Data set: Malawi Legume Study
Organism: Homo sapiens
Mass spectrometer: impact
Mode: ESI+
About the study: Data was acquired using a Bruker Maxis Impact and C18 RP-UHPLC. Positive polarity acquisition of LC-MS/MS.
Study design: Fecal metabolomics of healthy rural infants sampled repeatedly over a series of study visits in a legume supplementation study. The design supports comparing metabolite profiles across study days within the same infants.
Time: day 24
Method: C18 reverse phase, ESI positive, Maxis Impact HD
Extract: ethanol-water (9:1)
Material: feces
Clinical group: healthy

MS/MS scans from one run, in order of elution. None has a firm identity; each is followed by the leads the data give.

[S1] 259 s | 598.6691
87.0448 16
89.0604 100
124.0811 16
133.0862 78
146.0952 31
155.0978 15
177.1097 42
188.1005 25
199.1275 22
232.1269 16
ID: Small ions: 89.0604 C4H9O2+, 87.0448 C4H7O2+. Often a marker: 89.0604 (polyethylene glycol unit); isomers are possible. Formula: undetermined. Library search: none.

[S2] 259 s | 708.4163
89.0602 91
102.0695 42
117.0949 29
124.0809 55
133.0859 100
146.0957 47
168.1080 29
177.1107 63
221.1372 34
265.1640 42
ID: Small ions: 89.0602 C4H9O2+. Often a marker: 89.0602 (polyethylene glycol unit); isomers are possible. Formula: undetermined. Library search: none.

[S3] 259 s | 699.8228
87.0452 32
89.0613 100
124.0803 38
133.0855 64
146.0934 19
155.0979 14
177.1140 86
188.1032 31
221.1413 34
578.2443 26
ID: Small ions: 89.0613 C4H9O2+, 87.0452 C4H7O2+. Often a marker: 89.0613 (polyethylene glycol unit); isomers are possible. Formula: undetermined. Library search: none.

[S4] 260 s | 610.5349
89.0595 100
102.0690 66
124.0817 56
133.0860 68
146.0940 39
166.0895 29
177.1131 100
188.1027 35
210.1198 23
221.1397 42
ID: Small ions: 89.0595 C4H9O2+. Often a marker: 89.0595 (polyethylene glycol unit); isomers are possible. Formula: undetermined. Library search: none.

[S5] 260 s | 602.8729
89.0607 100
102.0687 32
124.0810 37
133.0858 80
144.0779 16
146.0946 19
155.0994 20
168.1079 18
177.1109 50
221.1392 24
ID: Small ions: 89.0607 C4H9O2+. Often a marker: 89.0607 (polyethylene glycol unit); isomers are possible. Formula: undetermined. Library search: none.

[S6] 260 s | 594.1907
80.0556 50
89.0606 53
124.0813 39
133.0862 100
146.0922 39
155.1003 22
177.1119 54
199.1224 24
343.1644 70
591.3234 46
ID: Small ions: 146.0922 C5H12N3O2+, 89.0606 C4H9O2+. Often a marker: 89.0606 (polyethylene glycol unit); isomers are possible. Formula: undetermined. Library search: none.

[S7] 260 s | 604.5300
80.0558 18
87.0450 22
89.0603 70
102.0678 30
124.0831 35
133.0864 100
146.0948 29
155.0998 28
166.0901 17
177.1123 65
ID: Small ions: 89.0603 C4H9O2+, 87.0450 C4H7O2+. Often a marker: 89.0603 (polyethylene glycol unit); isomers are possible. Formula: undetermined. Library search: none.

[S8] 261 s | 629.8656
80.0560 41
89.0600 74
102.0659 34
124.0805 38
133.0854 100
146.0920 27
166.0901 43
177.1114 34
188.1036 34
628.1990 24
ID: Small ions: 146.0920 C5H12N3O2+, 102.0659 C3H8N3O+, 89.0600 C4H9O2+. Often a marker: 89.0600 (polyethylene glycol unit); isomers are possible. Formula: undetermined. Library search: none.

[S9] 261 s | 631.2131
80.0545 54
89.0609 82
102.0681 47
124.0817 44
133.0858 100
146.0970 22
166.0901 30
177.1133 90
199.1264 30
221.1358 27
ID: Small ions: 146.0970 C10H12N+, 89.0609 C4H9O2+. Often a marker: 89.0609 (polyethylene glycol unit); isomers are possible. Formula: undetermined. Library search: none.

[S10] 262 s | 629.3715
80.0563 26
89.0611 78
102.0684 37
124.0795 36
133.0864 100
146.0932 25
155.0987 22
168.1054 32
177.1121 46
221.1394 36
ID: Small ions: 89.0611 C4H9O2+. Often a marker: 89.0611 (polyethylene glycol unit); isomers are possible. Formula: undetermined. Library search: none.

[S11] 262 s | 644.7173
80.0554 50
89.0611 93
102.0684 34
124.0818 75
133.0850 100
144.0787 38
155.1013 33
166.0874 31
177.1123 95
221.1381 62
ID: Small ions: 89.0611 C4H9O2+. Often a marker: 89.0611 (polyethylene glycol unit); isomers are possible. Formula: undetermined. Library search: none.

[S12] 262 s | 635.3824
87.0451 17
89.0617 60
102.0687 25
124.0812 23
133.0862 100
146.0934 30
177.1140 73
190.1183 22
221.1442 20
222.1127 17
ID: Best ion formula, uncertain: C28H59O15+. The call may need more than this one scan.

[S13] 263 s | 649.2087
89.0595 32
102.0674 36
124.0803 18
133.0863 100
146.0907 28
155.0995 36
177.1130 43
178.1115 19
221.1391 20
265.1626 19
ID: Small ions: 89.0595 C4H9O2+. Often a marker: 89.0595 (polyethylene glycol unit); isomers are possible. Formula: undetermined. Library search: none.

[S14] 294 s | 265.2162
81.0705 31 C6H9+
87.0450 30 C4H7O2+
93.0707 19 C7H9+
95.0864 28 C7H11+
107.0867 17 C8H11+
109.1027 16 C8H13+
121.1026 28 C9H13+
147.1174 23 C11H15+
229.1935 16
265.2163 100 precursor
ID: Composition C17H29O2+; not identified further. A better scan would help confirm this. Confidence 0.96.

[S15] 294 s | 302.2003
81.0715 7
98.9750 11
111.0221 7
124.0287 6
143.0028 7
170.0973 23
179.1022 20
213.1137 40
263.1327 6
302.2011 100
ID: Formula: undetermined. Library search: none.

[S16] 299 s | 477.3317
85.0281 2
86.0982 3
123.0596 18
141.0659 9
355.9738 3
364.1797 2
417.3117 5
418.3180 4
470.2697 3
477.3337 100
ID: Mass differences fit C2H4O2 to 417.3117. Small ions: 141.0659 C6H9N2O2+. Formula: undetermined. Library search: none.

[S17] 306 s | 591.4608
171.1037 2
180.1104 3
304.2159 16
304.7172 5
307.2246 100 C17H32NaO3+
308.2280 18
309.2293 2
446.3372 12
446.8355 6
447.3391 2
ID: Best ion formula, uncertain: C34H64NaO6+. Confidence 0.70.

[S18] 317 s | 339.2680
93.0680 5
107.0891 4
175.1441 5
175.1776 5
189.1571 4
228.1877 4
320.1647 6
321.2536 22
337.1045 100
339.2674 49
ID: Best ion formula, uncertain: C24H35O+. A better scan would help confirm this. Much of the strong signal is not assigned to this ion.

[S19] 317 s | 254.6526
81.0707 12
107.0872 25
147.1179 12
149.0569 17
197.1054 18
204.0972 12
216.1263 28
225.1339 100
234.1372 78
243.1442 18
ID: Formula: undetermined. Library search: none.

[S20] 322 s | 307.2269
79.0545 55 C6H7+
81.0717 100
93.0706 87 C7H9+
95.0860 84 C7H11+
105.0706 28 C8H9+
107.0855 58 C8H11+
119.0853 35 C9H11+
121.1009 56 C9H13+
147.1149 30
307.2290 28 precursor
ID: Composition C19H31O3+; not identified further. Confidence 1.00.

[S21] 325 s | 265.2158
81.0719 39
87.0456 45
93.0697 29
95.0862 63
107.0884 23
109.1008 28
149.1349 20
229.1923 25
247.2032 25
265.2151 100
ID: Composition C17H29O2+; not identified further.

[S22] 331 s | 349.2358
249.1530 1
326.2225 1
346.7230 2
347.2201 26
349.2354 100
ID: Composition C19H34NaO4+; not identified further. This ion alone may not settle the call.

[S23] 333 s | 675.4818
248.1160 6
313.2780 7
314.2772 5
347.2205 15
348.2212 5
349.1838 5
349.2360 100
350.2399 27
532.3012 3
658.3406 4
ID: Best ion formula, uncertain: C38H68NaO8+. Confidence 0.64.

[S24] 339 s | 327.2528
81.0707 86 C6H9+
83.0873 28
93.0707 41 C7H9+
95.0861 100 C7H11+
109.1014 88 C8H13+
121.1012 67 C9H13+
123.1172 30 C9H15+
135.1180 58 C10H15+
149.1344 90
249.2214 34 C17H29O+ (loss of C2H6O3)
ID: Ion C19H35O4+, likely [M+H]+ of C19H34O4; structure open. Likely class: Fatty Acyls. Confidence 0.79.
Possible structures for C19H34O4 [M+H]+ (probability): Avocadyne Acetate, C#CCCCCCCCCCCCC(O)CC(O)COC(C)=O: 30%; 1,2-dihydroxyheptadec-16-yn-4-yl acetate, C#CCCCCCCCCCCCC(CC(O)CO)OC(C)=O: 5%; not listed: 65%

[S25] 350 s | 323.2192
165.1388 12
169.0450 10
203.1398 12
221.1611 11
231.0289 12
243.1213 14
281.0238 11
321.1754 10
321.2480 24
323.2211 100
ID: Formula: undetermined. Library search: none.

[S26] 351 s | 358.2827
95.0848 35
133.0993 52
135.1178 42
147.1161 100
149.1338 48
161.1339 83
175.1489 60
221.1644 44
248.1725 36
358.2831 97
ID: Small ions: 161.1339 C12H17+, 149.1338 C11H17+, 135.1178 C10H15+. Formula: undetermined. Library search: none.

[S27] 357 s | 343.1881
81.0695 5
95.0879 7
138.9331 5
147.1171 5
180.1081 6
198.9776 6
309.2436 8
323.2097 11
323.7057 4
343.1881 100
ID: Small ions: 147.1171 C11H15+. Formula: undetermined. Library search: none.

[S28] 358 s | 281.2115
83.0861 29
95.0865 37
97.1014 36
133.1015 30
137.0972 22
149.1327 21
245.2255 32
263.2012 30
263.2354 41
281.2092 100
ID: Mass differences fit H2O to 263.2012. Small ions: 149.1327 C11H17+, 137.0972 C9H13O+, 133.1015 C10H13+, 97.1014 C7H13+, 95.0865 C7H11+, 83.0861 C6H11+. Formula: undetermined. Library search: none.

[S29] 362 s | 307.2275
79.0549 40 C6H7+
81.0718 100
91.0552 46 C7H7+
93.0703 85 C7H9+
107.0875 41
109.1032 34
119.0861 53 C9H11+
121.1021 52 C9H13+
133.1022 40 C10H13+
135.1164 58 C10H15+
ID: Composition C19H31O3+; not identified further. Confidence 1.00.

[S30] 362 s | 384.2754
85.0271 31
93.0710 28 C7H9+
95.0867 44 C7H11+
109.1029 28
119.0864 30 C9H11+
229.1973 45
247.2048 28 C17H27O+
289.2169 65 C19H29O2+ (loss of C2H9NO3)
307.2238 100
349.2389 55 C21H33O4+ (loss of H2O + NH3)
ID: Ion C21H38NO5+, likely [M+NH4]+ of C21H34O5; structure open. Confidence 0.92.

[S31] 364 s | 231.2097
81.0707 8 C6H9+
95.0848 15 C7H11+
107.0857 9 C8H11+
119.0836 7
121.1020 20 C9H13+
133.1027 10 C10H13+ (loss of C7H14)
135.1177 33 C10H15+ (loss of C7H12)
136.1188 10
149.1343 22
231.2106 100 precursor
ID: Composition C17H27+; not identified further. A better scan would help confirm this. Confidence 0.97.

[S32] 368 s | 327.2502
79.0552 58 C6H7+
81.0709 65 C6H9+
93.0708 88 C7H9+
95.0864 89 C7H11+
107.0865 64 C8H11+
109.1021 66 C8H13+
121.1021 88 C9H13+
135.1171 100 C10H15+
149.1325 47 C11H17+
231.2109 91 C17H27+ (loss of C2H8O4)
ID: Ion C19H35O4+, likely [M+H]+ of C19H34O4; structure open. Likely class: Fatty Acyls. Confidence 0.81.
Possible structures for C19H34O4 [M+H]+ (probability): Avocadyne Acetate, C#CCCCCCCCCCCCC(O)CC(O)COC(C)=O: 30%; 1,2-dihydroxyheptadec-16-yn-4-yl acetate, C#CCCCCCCCCCCCC(CC(O)CO)OC(C)=O: 5%; not listed: 65%

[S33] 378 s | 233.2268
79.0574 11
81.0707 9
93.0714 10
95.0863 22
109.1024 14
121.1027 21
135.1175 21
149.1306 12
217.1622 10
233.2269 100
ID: Composition C17H29+; not identified further.

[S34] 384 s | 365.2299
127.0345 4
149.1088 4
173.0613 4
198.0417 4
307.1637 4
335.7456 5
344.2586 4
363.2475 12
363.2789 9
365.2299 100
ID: Formula: undetermined. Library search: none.
